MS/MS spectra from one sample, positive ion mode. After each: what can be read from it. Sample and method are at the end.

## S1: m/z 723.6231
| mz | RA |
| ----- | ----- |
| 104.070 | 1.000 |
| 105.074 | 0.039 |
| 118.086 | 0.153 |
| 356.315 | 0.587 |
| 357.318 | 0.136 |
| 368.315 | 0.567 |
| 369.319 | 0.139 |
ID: Fragments with one fitting formula: 118.086 C5H12NO2+, 104.070 C4H10NO2+. RT 15.7 min.

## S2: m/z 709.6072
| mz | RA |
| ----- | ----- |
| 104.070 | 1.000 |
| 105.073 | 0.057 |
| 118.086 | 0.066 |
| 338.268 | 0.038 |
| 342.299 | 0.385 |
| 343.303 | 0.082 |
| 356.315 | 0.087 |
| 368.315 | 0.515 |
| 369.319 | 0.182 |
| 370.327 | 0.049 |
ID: Fragments with one fitting formula: 118.086 C5H12NO2+, 104.070 C4H10NO2+. RT 15.7 min.

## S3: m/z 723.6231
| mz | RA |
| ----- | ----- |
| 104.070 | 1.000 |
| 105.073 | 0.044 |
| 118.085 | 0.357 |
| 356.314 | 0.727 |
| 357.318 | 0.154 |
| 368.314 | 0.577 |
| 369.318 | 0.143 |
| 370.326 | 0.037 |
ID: Fragments with one fitting formula: 118.085 C5H12NO2+, 104.070 C4H10NO2+. RT 15.7 min.

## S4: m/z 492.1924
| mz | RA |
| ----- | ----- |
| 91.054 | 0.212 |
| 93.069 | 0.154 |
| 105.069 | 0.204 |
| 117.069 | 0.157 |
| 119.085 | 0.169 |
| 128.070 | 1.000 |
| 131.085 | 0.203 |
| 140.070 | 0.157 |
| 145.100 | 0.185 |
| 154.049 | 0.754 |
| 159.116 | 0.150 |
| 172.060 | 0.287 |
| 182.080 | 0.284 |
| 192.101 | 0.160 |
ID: Tentative formulas, best first: C28H31NO5P+ (100% of fragment height). Fragments with one fitting formula: 159.116 C12H15+, 145.100 C11H13+, 131.085 C10H11+, 119.085 C9H11+, 117.069 C9H9+, 105.069 C8H9+, 93.069 C7H9+, 91.054 C7H7+. Commonly read as 91.054 (benzyl or tropylium), though other structures fit. RT 15.7 min.

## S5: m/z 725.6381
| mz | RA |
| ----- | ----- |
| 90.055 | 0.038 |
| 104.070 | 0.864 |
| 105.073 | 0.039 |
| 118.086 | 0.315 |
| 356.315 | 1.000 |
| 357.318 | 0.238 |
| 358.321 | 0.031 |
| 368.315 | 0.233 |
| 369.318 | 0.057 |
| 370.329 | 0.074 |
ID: Tentative formulas, best first: C43H85N2O6+ (76% of fragment height). Assuming C43H85N2O6+: main product ions: 370.329 C22H44NO3+, 368.315 C22H42NO3+, 356.315 C21H42NO3+, 118.086 C5H12NO2+, 104.070 C4H10NO2+. RT 15.8 min.

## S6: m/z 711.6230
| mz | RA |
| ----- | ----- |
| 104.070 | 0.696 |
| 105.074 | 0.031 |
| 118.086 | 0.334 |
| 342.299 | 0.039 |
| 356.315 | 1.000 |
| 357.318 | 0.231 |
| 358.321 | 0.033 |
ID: Best ion formula, uncertain: C42H83N2O6+. RT 15.8 min.
Fragment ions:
m/z 104.070 C4H10NO2+
m/z 118.086 C5H12NO2+
m/z 356.315 C21H42NO3+

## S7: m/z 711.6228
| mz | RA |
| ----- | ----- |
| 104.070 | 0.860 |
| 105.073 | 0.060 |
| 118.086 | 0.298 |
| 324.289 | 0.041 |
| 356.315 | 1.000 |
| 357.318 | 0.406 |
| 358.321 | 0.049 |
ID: Best ion formula, uncertain: C42H83N2O6+. RT 15.8 min.
Fragment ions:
m/z 104.070 C4H10NO2+
m/z 118.086 C5H12NO2+
m/z 324.289 C20H38NO2+
m/z 356.315 C21H42NO3+

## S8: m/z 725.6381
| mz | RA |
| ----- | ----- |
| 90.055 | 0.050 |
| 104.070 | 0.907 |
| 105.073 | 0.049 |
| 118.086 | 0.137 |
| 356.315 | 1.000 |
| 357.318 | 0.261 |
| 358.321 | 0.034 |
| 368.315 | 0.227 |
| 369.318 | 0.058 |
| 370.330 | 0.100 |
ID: Tentative formulas, best first: C43H85N2O6+ (77% of fragment height). Assuming C43H85N2O6+: peaks explained: 370.330 C22H44NO3+, 368.315 C22H42NO3+, 356.315 C21H42NO3+, 118.086 C5H12NO2+, 104.070 C4H10NO2+, 90.055 C3H8NO2+. RT 15.8 min.

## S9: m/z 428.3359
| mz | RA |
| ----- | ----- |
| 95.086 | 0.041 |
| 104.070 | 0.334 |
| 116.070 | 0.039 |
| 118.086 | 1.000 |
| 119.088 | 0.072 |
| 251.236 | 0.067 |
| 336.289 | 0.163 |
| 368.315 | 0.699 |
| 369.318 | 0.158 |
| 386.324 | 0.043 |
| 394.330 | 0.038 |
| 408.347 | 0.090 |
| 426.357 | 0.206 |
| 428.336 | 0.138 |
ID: Best ion formula, uncertain: C24H46NO5+. RT 15.9 min.
Fragment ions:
m/z 95.086 C7H11+
m/z 104.070 C4H10NO2+
m/z 118.086 C5H12NO2+
m/z 251.236 C17H31O+
m/z 336.289 C21H38NO2+
m/z 368.315 C22H42NO3+
m/z 386.324 C22H44NO4+
m/z 428.336 C24H46NO5+ (precursor)

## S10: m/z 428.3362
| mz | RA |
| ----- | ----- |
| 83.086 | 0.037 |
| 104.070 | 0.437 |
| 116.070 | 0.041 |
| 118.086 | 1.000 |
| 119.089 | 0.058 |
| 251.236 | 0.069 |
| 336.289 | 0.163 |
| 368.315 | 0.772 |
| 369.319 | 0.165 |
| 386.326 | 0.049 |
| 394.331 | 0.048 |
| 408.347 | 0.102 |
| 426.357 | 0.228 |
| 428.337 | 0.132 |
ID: Best ion formula, uncertain: C24H46NO5+. RT 15.9 min.
Fragment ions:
m/z 104.070 C4H10NO2+
m/z 116.070 C5H10NO2+
m/z 118.086 C5H12NO2+
m/z 251.236 C17H31O+
m/z 336.289 C21H38NO2+
m/z 368.315 C22H42NO3+
m/z 386.326 C22H44NO4+
m/z 428.337 C24H46NO5+ (precursor)

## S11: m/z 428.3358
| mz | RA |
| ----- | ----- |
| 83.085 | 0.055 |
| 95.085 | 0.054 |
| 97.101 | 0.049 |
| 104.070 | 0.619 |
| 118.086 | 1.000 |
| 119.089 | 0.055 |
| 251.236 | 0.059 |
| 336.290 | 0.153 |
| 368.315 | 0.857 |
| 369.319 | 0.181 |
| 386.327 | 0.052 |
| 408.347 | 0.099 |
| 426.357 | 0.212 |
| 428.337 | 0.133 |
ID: Best ion formula, uncertain: C24H46NO5+. RT 15.9 min.
Fragment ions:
m/z 83.085 C6H11+
m/z 95.085 C7H11+
m/z 97.101 C7H13+
m/z 104.070 C4H10NO2+
m/z 118.086 C5H12NO2+
m/z 251.236 C17H31O+
m/z 336.290 C21H38NO2+
m/z 368.315 C22H42NO3+
m/z 386.327 C22H44NO4+
m/z 428.337 C24H46NO5+ (precursor)

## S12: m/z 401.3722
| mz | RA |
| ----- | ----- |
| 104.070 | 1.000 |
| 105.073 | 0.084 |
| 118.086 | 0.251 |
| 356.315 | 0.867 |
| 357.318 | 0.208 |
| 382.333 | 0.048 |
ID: Best ion formula, uncertain: C23H49N2O3+. RT 15.9 min.
Fragment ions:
m/z 104.070 C4H10NO2+
m/z 118.086 C5H12NO2+
m/z 356.315 C21H42NO3+

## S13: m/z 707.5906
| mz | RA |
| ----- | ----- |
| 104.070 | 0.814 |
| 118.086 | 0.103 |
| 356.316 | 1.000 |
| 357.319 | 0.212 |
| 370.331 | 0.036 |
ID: Fragments with one fitting formula: 118.086 C5H12NO2+, 104.070 C4H10NO2+. RT 15.9 min.

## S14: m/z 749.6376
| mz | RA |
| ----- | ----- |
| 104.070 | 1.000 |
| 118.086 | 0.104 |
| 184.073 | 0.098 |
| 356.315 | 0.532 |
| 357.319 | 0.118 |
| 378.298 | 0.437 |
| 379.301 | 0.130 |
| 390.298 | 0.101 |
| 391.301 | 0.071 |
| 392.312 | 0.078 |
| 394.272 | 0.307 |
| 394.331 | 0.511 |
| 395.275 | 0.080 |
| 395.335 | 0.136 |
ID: Fragments with one fitting formula: 118.086 C5H12NO2+, 104.070 C4H10NO2+. RT 16.0 min.

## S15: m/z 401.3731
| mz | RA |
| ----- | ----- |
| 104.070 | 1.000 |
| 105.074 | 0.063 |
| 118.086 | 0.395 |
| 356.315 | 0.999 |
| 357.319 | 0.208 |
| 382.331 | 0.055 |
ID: Best ion formula, uncertain: C23H49N2O3+. RT 16.0 min.
Fragment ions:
m/z 104.070 C4H10NO2+
m/z 118.086 C5H12NO2+
m/z 356.315 C21H42NO3+

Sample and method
Source: Melophlus (sponge)
This injection: material: frozen sponge tissue; setting: Guam; extract: dichloromethane-methanol (1:1); method: C18 reversed phase, positive ESI, Bruker ImpactII Qq-TOF
Dataset: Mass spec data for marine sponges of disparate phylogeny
Tags: Marine sponge, Natural products
